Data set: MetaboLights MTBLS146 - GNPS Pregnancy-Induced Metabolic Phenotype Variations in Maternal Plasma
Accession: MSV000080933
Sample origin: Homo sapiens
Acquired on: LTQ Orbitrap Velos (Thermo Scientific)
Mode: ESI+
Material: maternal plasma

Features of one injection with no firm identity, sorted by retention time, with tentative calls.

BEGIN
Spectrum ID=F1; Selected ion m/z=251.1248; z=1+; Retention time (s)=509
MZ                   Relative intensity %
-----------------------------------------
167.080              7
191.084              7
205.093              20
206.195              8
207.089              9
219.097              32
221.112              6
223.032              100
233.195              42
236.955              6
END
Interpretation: Tentative composition C12H20NaO4+. Another ion of the same compound would help confirm this. Much of the strong signal is not assigned to this ion.

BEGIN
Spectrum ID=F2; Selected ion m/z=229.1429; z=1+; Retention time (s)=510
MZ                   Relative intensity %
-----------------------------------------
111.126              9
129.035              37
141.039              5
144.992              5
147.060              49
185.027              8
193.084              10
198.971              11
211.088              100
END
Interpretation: Tentative composition C12H21O4+. A better scan would help confirm this. Much of the strong signal is not assigned to this ion.

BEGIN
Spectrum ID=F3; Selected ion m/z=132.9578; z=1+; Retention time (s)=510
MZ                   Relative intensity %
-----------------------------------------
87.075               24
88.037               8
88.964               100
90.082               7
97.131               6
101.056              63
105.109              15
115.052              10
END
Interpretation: Likely inorganic or metal-containing ion. A better scan would help confirm this. Confidence 0.67.

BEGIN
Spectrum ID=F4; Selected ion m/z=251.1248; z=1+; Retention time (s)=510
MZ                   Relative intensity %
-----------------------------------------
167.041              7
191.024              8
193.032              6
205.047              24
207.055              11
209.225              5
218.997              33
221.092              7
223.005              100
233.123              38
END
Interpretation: Tentative composition C12H20NaO4+. Another ion of the same compound would help confirm this. Much of the strong signal is not assigned to this ion.

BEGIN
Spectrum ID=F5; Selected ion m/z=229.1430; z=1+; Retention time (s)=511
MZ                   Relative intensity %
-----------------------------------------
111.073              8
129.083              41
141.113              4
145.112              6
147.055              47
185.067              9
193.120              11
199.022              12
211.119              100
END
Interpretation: Tentative composition C12H21O4+. A better scan would help confirm this. Much of the strong signal is not assigned to this ion.

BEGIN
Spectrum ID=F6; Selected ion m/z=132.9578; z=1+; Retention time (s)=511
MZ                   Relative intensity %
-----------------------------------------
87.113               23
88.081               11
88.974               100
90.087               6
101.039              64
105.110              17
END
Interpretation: Likely inorganic or metal-containing ion. A better scan would help confirm this. Confidence 0.71.

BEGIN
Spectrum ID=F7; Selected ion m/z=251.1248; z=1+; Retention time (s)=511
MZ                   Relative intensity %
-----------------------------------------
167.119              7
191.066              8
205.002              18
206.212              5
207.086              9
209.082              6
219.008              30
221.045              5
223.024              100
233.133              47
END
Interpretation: Tentative composition C12H20NaO4+. Another ion of the same compound would help confirm this. Much of the strong signal is not assigned to this ion.

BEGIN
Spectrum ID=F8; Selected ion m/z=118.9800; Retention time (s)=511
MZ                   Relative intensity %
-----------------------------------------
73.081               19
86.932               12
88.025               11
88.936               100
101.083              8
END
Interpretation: Likely inorganic or metal-containing ion. A better scan would help confirm this. Confidence 0.78.

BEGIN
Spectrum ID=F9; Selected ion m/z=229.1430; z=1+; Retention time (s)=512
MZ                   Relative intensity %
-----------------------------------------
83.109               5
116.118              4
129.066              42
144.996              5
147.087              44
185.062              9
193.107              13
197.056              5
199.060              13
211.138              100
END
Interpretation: Tentative composition C12H21O4+. A better scan would help confirm this. Much of the strong signal is not assigned to this ion.

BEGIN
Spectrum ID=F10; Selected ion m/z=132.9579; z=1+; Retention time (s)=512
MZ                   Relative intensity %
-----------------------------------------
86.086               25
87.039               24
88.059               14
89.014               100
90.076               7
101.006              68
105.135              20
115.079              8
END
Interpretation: Likely inorganic or metal-containing ion. A better scan would help confirm this. Confidence 0.64.

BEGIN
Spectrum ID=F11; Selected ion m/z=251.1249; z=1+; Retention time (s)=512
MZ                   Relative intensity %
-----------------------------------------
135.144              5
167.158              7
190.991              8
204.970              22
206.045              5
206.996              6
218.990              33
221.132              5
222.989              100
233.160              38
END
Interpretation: Tentative composition C12H20NaO4+. Another ion of the same compound would help confirm this. Much of the strong signal is not assigned to this ion.

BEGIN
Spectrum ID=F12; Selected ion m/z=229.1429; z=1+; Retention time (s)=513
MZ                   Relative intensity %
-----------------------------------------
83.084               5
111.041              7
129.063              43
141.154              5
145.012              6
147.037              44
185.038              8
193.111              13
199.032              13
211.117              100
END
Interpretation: Tentative composition C12H21O4+. A better scan would help confirm this. Much of the strong signal is not assigned to this ion.

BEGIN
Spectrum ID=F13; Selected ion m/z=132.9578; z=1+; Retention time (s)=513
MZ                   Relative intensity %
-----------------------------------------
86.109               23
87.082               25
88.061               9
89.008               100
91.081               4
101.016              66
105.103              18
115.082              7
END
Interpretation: Likely inorganic or metal-containing ion. A better scan would help confirm this. Confidence 0.65.

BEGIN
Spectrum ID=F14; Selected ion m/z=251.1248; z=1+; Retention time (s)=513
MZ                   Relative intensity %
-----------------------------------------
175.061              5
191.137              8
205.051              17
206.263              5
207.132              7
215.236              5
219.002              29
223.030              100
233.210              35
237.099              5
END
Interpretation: Tentative composition C12H20NaO4+. Another ion of the same compound would help confirm this. Much of the strong signal is not assigned to this ion.

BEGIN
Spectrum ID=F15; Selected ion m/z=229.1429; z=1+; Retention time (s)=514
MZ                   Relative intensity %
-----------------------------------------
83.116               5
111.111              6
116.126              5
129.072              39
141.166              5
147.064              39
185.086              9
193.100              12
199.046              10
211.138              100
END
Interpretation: Tentative composition C12H21O4+. A better scan would help confirm this. Much of the strong signal is not assigned to this ion.

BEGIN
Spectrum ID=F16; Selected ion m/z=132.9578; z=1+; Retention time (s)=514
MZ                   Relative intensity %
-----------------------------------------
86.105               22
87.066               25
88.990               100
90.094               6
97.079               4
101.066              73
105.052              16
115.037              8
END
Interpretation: Likely inorganic or metal-containing ion. A better scan would help confirm this. Confidence 0.73.

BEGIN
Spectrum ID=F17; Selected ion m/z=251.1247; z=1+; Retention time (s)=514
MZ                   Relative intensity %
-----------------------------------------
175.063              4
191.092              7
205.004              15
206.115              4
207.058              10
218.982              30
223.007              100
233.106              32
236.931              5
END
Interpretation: Tentative composition C12H20NaO4+. Another ion of the same compound would help confirm this. Much of the strong signal is not assigned to this ion.

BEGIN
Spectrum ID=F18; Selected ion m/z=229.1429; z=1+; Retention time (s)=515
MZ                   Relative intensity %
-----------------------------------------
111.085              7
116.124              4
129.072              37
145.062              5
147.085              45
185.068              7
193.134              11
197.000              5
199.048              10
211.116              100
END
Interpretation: The ion is C12H21O4+. A better scan would help confirm this. Much of the strong signal is not assigned to this ion.

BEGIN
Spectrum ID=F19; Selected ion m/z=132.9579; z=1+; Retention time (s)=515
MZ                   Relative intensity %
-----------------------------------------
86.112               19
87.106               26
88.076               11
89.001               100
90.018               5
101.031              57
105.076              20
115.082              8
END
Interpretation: Likely inorganic or metal-containing ion. A better scan would help confirm this. Confidence 0.68.

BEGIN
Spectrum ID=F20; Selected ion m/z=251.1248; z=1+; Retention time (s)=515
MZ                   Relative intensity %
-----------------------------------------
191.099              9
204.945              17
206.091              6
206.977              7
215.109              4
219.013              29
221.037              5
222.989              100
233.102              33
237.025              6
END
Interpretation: Tentative composition C12H20NaO4+. Another ion of the same compound would help confirm this. Much of the strong signal is not assigned to this ion.

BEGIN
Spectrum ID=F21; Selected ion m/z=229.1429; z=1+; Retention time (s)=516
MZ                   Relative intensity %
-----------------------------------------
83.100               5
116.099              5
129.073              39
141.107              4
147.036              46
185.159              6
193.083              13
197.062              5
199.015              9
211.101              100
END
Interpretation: The ion is C12H21O4+. A better scan would help confirm this. Much of the strong signal is not assigned to this ion.

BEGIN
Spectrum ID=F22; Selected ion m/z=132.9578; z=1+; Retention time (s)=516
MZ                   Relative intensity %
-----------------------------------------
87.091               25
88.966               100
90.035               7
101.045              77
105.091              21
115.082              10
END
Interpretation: Likely inorganic or metal-containing ion. A better scan would help confirm this. Confidence 0.66.

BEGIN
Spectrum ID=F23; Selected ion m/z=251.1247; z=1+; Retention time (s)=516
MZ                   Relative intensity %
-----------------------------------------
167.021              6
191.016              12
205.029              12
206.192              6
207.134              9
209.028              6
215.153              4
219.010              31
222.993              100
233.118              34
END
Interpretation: The ion is C12H20NaO4+. Another ion of the same compound would help confirm this. Much of the strong signal is not assigned to this ion.

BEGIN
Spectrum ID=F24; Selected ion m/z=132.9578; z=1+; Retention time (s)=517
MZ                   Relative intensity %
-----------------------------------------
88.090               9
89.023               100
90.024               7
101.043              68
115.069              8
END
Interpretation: Likely inorganic or metal-containing ion. A better scan would help confirm this. Confidence 0.61.

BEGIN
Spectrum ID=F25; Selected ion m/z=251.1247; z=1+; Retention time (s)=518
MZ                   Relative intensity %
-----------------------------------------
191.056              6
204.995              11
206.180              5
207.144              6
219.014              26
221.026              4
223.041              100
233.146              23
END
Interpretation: Tentative composition C12H20NaO4+. Another ion of the same compound would help confirm this. Much of the strong signal is not assigned to this ion.

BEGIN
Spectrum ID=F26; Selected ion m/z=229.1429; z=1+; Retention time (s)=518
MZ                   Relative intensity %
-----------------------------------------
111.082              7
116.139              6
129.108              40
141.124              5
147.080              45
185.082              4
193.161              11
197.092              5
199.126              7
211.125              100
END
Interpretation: Tentative composition C12H21O4+. A better scan would help confirm this. Much of the strong signal is not assigned to this ion.

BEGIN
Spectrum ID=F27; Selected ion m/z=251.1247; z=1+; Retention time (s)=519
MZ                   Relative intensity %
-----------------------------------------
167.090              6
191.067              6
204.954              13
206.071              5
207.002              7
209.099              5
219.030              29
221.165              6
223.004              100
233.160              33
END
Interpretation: Tentative composition C12H20NaO4+. Another ion of the same compound would help confirm this. Much of the strong signal is not assigned to this ion.

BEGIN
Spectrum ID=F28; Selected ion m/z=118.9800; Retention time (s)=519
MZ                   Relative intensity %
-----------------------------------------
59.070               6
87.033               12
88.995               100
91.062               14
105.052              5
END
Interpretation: Likely inorganic or metal-containing ion. A better scan would help confirm this. Confidence 0.78.

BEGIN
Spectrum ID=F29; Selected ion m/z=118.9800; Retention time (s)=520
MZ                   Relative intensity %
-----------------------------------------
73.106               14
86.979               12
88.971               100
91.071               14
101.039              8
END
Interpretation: Likely inorganic or metal-containing ion. Confidence 0.80.

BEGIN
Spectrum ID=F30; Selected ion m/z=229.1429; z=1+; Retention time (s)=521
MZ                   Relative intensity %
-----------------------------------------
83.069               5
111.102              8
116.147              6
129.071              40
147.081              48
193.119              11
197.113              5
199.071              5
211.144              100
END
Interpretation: Tentative composition C12H21O4+. A better scan would help confirm this. Much of the strong signal is not assigned to this ion.

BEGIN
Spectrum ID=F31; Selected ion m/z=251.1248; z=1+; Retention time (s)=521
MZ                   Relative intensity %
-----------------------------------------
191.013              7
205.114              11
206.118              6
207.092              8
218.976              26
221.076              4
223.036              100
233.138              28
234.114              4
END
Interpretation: The ion is C12H20NaO4+. Another ion of the same compound would help confirm this. Much of the strong signal is not assigned to this ion.

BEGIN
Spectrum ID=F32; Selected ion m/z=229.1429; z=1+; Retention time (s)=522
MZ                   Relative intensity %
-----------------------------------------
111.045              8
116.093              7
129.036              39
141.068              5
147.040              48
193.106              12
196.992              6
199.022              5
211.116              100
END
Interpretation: Tentative composition C12H21O4+. A better scan would help confirm this. Much of the strong signal is not assigned to this ion.

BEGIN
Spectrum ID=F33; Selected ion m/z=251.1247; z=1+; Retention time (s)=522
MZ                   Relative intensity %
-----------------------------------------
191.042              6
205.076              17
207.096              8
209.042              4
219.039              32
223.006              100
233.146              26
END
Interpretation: The ion is C12H20NaO4+. Another ion of the same compound would help confirm this. Much of the strong signal is not assigned to this ion.

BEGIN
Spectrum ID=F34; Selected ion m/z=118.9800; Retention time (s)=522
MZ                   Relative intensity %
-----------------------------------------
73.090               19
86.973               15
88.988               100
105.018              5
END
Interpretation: Likely inorganic or metal-containing ion. Confidence 0.80.
